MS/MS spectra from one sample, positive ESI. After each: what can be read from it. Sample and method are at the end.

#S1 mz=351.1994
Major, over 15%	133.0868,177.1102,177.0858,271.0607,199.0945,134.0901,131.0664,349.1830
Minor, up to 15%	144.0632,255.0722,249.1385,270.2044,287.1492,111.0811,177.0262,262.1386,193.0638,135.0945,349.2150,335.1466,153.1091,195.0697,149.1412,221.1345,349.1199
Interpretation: Best ion formula, uncertain: C16H31O8+. Some main peaks are unassigned, so the spectrum may be mixed. Elutes at 3.4 min.

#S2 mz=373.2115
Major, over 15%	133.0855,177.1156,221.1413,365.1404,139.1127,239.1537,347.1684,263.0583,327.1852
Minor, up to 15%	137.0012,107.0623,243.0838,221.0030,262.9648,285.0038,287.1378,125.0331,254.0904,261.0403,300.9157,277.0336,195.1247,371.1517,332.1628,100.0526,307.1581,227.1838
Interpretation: Best ion formula, uncertain: C21H29N2O4+. Elutes at 3.5 min.

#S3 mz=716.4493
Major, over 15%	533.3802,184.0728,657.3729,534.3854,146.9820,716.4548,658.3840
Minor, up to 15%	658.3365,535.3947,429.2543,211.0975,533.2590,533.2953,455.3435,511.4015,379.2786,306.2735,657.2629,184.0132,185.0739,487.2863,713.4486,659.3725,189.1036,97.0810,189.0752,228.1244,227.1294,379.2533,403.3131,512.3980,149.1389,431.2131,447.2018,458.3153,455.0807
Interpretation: Losses from the precursor: C3H9N to 657.3729. Tentatively the lipid PC 27:1;O2 (C35H68NO10P, [M+Na]+). Elutes at 6.9 min.

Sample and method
Source given for the study: animalia
Acquired on: maXis
Preparation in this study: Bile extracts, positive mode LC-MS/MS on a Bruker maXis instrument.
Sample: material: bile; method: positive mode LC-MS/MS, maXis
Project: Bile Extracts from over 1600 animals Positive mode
Keywords: Bile Acids, Animals, Bile Salts
